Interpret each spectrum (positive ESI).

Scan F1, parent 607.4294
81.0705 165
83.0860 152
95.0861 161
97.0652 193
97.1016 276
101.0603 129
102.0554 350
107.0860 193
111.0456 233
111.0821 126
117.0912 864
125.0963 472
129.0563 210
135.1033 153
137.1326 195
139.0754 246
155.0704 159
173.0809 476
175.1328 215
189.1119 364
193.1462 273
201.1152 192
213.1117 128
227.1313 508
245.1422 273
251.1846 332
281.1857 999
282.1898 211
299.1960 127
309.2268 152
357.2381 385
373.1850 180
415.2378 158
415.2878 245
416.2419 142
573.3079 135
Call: Fragments with one fitting formula: 155.0704 C8H11O3+, 137.1326 C10H17+, 117.0912 C6H13O2+, 107.0860 C8H11+, 102.0554 C4H8NO2+, 101.0603 C5H9O2+, 97.1016 C7H13+, 97.0652 C6H9O+, 95.0861 C7H11+, 83.0860 C6H11+, 81.0705 C6H9+. RT = 263 s

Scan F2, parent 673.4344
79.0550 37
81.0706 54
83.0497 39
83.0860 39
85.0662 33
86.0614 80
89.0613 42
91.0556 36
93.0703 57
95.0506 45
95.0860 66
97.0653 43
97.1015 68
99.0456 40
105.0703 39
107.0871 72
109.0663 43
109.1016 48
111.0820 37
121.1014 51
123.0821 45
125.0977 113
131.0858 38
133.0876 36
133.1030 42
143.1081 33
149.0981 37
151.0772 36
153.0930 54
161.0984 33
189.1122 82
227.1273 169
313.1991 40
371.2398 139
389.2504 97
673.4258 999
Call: Fragments with one fitting formula: 131.0858 C10H11+, 121.1014 C9H13+, 109.1016 C8H13+, 105.0703 C8H9+, 97.1015 C7H13+, 97.0653 C6H9O+, 95.0860 C7H11+, 93.0703 C7H9+, 83.0860 C6H11+, 83.0497 C5H7O+, 81.0706 C6H9+, 79.0550 C6H7+. RT = 266 s

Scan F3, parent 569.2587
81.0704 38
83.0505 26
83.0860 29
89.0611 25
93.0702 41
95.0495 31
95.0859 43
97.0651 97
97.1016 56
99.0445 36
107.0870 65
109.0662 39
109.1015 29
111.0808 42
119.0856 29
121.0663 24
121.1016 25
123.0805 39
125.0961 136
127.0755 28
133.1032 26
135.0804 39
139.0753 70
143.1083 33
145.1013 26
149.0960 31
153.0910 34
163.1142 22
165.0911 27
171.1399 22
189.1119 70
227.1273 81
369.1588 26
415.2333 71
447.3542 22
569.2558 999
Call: Ion formula probably C26H42NaO12+. This ion alone may not settle the call. RT = 264 s.
Peak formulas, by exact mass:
  569.2558 C26H42NaO12+ (precursor)
  415.2333 C21H35O8+
  227.1273 C12H19O4+
  189.1119 C9H17O4+
  165.0911 C10H13O2+
  153.0910 C9H13O2+
  149.0960 C10H13O+
  145.1013 C11H13+
  139.0753 C8H11O2+
  127.0755 C7H11O2+
  121.1016 C9H13+
  119.0856 C9H11+
  111.0808 C7H11O+
  109.1015 C8H13+
  99.0445 C5H7O2+
  97.1016 C7H13+
  97.0651 C6H9O+
  95.0859 C7H11+
  95.0495 C6H7O+
  93.0702 C7H9+
  83.0860 C6H11+
  81.0704 C6H9+

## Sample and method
Source given for the study: environmental samples
Instrument: Q-Exactive
Preparation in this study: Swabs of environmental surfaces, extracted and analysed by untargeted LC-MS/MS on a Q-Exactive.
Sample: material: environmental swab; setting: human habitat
Dataset: MS Human Habitat Group 2
